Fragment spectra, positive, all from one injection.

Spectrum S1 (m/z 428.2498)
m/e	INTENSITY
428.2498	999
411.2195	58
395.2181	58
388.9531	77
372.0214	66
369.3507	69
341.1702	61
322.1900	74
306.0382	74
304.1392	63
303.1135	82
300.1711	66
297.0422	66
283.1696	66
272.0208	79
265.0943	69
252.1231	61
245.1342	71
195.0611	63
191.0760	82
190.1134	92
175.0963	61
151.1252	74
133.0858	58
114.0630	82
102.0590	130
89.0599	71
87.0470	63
Tentative composition C19H34N5O6+. A better scan would help confirm this. Retention time: 2.5 min.

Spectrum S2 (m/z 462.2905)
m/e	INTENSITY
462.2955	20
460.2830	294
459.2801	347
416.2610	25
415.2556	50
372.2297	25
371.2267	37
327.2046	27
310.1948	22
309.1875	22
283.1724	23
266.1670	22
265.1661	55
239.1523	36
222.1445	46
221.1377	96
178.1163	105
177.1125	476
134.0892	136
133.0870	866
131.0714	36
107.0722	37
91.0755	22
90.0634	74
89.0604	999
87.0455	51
The ion is C19H44NO11+. A better scan would help confirm this. Retention time: 2.7 min.

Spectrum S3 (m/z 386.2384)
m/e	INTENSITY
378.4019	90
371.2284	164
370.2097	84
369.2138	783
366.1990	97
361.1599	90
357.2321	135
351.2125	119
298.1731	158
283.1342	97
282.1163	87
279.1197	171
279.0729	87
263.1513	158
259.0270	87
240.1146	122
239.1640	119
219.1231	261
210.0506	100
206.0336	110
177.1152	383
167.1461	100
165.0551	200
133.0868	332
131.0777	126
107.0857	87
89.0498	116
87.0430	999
The ion is C16H36NO9+. A better scan would help confirm this. Retention time: 2.8 min.

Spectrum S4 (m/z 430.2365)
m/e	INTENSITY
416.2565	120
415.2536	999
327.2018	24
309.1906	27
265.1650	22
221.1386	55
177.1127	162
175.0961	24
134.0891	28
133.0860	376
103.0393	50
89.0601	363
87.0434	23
Low-mass fragments fit 103.0393 C4H7O3+, 89.0601 C4H9O2+. Often a marker: 89.0601 (polyethylene glycol unit); isomers are possible. Retention time: 2.6 min.

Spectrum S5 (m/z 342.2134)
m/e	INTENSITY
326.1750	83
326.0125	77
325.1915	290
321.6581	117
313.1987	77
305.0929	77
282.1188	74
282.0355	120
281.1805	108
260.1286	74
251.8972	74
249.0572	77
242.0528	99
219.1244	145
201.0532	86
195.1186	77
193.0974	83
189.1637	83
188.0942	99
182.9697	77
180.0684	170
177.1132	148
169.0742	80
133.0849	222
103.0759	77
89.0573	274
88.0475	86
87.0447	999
Low-mass fragments fit 103.0759 C5H11O2+, 87.0447 C4H7O2+. Retention time: 2.6 min.

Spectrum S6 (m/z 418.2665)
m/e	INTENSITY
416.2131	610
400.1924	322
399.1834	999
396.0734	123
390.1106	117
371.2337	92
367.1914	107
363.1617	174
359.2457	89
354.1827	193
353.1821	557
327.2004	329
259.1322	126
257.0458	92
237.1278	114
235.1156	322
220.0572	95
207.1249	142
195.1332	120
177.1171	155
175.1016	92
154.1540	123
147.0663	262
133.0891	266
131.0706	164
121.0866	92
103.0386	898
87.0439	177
Low-mass fragments fit 131.0706 C6H11O3+, 121.0866 C5H13O3+, 103.0386 C4H7O3+, 87.0439 C4H7O2+. Retention time: 2.5 min.

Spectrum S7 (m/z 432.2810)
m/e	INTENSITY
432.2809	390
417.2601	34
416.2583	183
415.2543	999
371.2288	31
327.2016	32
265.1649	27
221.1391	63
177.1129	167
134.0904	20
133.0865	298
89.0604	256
Likely Nonaethylene glycol, OCCOCCOCCOCCOCCOCCOCCOCCOCCO (C18H38O10, [M+NH4]+). Retention time: 2.6 min.
Ranked candidates for C18H38O10 [M+NH4]+: Nonaethylene glycol, OCCOCCOCCOCCOCCOCCOCCOCCOCCO: 0.87 | other: 0.13
Fragment ions: 89.0604 C4H9O2+ | 177.1129 C8H17O4+ | 221.1391 C10H21O5+ | 415.2543 C18H39O10+ loss of NH3 | 432.2809 C18H42NO10+ (precursor)

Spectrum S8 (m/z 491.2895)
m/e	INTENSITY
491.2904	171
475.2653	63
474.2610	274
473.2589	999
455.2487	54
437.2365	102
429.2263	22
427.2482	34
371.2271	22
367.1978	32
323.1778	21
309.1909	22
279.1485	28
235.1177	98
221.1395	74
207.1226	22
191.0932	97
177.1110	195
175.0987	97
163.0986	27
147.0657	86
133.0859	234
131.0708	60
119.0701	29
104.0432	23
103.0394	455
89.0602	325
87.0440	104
Tentative composition C28H44O5P+. This spectrum alone may not be enough to confirm it. Retention time: 2.7 min.

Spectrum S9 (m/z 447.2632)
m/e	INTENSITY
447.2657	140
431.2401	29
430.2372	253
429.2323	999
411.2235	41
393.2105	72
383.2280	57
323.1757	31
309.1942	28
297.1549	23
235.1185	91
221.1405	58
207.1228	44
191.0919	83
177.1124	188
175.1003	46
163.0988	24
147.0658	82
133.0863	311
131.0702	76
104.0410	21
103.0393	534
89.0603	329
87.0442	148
Low-mass fragments fit 103.0393 C4H7O3+, 89.0603 C4H9O2+, 87.0442 C4H7O2+. Often a marker: 89.0603 (polyethylene glycol unit); isomers are possible. Retention time: 2.6 min.

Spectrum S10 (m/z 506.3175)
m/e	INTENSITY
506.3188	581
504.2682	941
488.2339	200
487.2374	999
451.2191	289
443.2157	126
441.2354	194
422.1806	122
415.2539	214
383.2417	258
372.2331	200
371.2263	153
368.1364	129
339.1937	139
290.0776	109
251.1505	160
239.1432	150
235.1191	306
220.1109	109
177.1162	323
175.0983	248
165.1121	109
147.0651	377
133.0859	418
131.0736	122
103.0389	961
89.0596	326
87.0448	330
The ion is C21H48NO12+. Retention time: 2.7 min.

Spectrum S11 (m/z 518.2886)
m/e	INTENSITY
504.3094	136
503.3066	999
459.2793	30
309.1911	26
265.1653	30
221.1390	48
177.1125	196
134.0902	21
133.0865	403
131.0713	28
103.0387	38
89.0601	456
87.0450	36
Low-mass fragments fit 89.0601 C4H9O2+. Often a marker: 89.0601 (polyethylene glycol unit); isomers are possible. Retention time: 2.8 min.

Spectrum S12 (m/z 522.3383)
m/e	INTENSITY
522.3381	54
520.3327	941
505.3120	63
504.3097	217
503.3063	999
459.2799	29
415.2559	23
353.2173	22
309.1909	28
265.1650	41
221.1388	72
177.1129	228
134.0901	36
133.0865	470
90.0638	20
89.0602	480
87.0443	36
Low-mass fragments fit 89.0602 C4H9O2+. Often a marker: 89.0602 (polyethylene glycol unit); isomers are possible. Retention time: 2.8 min.

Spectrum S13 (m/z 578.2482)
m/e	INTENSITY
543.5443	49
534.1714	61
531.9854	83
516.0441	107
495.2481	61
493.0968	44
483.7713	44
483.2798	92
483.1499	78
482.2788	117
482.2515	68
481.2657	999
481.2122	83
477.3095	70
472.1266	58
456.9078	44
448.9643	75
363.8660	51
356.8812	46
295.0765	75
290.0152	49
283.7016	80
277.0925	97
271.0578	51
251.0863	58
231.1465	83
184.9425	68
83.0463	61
Formula candidates: C30H41KN3O4S+ (score 0.41, explains 70%). Retention time: 2.5 min.

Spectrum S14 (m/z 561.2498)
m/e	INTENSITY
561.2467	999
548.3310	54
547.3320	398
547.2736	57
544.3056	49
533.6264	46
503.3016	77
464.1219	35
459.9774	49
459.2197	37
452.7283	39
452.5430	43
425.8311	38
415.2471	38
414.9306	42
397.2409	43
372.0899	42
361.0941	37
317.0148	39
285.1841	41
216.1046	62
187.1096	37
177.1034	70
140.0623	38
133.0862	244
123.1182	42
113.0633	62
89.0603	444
Low-mass fragments fit 89.0603 C4H9O2+. Often a marker: 89.0603 (polyethylene glycol unit); isomers are possible. Retention time: 2.8 min.

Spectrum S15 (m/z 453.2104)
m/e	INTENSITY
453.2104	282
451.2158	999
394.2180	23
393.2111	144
The ion is C18H38KO10+. This ion alone may not settle the call. Much of the strong signal is not assigned to this ion. Retention time: 2.6 min.

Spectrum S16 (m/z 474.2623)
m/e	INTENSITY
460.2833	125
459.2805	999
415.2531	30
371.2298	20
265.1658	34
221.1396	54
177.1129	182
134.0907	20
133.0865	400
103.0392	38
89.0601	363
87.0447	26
Low-mass fragments fit 89.0601 C4H9O2+. Often a marker: 89.0601 (polyethylene glycol unit); isomers are possible. Retention time: 2.7 min.

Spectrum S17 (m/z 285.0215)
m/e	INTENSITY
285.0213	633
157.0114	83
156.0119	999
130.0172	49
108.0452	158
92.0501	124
Likely Sulfachloropyridazine, Nc1ccc(S(=O)(=O)Nc2ccc(Cl)nn2)cc1 (C10H9ClN4O2S, [M+H]+). Retention time: 2.8 min.
Ranked candidates for C10H9ClN4O2S [M+H]+: Sulfachloropyridazine, Nc1ccc(S(=O)(=O)Nc2ccc(Cl)nn2)cc1: 0.90 | Sulfaclozine, Nc1ccc(S(=O)(=O)Nc2cncc(Cl)n2)cc1: 0.04 | other: 0.06
Fragment ions: 92.0501 C6H6N+ loss of C4H4ClN3O2S | 130.0172 C4H5ClN3+ loss of C6H5NO2S | 156.0119 C6H6NO2S+ loss of C4H4ClN3 | 285.0213 C10H10ClN4O2S+ (precursor)

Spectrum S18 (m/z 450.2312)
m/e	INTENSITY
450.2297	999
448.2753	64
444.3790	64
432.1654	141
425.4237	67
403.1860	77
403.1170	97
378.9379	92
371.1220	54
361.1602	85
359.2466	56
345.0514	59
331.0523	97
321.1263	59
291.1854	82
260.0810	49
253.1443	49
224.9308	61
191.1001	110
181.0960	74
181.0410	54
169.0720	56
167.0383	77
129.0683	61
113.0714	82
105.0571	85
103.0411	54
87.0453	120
Tentative composition C19H33N5NaO6+. This ion alone may not settle the call. Retention time: 2.6 min.

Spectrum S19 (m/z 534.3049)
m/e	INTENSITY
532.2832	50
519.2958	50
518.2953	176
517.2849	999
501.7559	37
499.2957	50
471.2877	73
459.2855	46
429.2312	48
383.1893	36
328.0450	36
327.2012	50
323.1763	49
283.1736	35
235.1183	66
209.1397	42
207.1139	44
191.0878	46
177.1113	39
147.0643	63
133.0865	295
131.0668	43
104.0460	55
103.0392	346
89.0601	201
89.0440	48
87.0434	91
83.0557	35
Low-mass fragments fit 103.0392 C4H7O3+, 89.0601 C4H9O2+, 87.0434 C4H7O2+. Often a marker: 89.0601 (polyethylene glycol unit); isomers are possible. Retention time: 2.8 min.

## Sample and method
Organism: Homo sapiens
MS platform: maXis impact HD
This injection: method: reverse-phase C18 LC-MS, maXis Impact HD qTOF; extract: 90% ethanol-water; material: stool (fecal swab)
Title: American Gut Phase 1 - Metabolomics
Accession: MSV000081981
